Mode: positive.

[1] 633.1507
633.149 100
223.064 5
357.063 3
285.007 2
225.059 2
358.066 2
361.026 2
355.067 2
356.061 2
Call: Likely siloxane background ion. Eluted at 9.5 min.

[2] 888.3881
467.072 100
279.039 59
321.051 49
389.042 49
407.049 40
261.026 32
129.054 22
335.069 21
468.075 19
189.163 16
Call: No annotation. Eluted at 5.8 min.

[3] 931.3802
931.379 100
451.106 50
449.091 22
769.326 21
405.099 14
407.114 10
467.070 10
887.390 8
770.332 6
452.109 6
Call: Ion formula probably C41H64NaO22+. Eluted at 4.7 min.
Assigned peaks: 887.390 C40H64NaO20+ (CO2 lost); 931.379 C41H64NaO22+ precursor

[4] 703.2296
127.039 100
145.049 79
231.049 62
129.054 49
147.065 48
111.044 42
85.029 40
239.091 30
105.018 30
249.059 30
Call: Ion formula probably C27H43O21+. Class: Organooxygen compounds. Eluted at 5.0 min.
Assigned peaks: 85.029 C4H5O2+; 105.018 C3H5O4+; 111.044 C6H7O2+; 127.039 C6H7O3+; 129.054 C6H9O3+; 145.049 C6H9O4+; 147.065 C6H11O4+; 231.049 C9H11O7+; 239.091 C12H15O5+; 249.059 C9H13O8+

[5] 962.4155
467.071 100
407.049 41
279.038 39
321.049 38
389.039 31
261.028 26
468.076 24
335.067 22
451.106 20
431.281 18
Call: No annotation. Eluted at 5.9 min.

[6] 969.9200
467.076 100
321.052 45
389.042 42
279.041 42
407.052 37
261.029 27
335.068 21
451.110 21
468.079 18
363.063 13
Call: Not annotated. Eluted at 5.5 min.

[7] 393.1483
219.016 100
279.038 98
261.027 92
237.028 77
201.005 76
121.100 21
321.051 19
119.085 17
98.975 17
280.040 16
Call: No confident match or formula. Eluted at 5.0 min.

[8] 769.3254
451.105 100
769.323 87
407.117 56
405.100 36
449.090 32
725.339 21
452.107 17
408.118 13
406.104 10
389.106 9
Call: Likely formula C35H54O17 ([M+Na]+, ion C35H54NaO17+). Eluted at 5.0 min.
Assigned peaks: 725.339 C34H54NaO15+ (CO2 lost); 769.323 C35H54NaO17+ precursor

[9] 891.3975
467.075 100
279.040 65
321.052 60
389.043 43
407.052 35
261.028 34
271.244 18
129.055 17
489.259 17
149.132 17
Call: Small ions: 149.132 C11H17+. Eluted at 5.7 min.

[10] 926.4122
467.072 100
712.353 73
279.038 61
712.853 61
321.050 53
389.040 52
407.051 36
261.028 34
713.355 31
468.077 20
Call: Not annotated. Eluted at 5.4 min.

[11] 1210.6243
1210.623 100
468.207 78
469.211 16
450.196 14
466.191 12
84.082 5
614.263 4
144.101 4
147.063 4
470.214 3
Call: Ion formula probably C57H96NO26+. Eluted at 4.8 min.
Assigned peaks: 84.082 C5H10N+; 144.101 C7H14NO2+; 147.063 C6H11O4+; 450.196 C19H32NO11+; 466.191 C19H32NO12+; 468.207 C19H34NO12+; 1210.623 C57H96NO26+ precursor

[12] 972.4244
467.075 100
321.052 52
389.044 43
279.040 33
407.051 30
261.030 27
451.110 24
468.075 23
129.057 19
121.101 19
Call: Unassigned. Eluted at 5.6 min.

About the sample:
Source given for the study: food metagenome
MS platform: maXis
Setting: solid material, frozen
Food category: food_source_plant
Material: Pepper_hot_chili_raw
Method: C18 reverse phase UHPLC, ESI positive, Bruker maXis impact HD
Extract: ethanol-water (19:1)
Title: GFOP - Food - Beverage - Data set 1
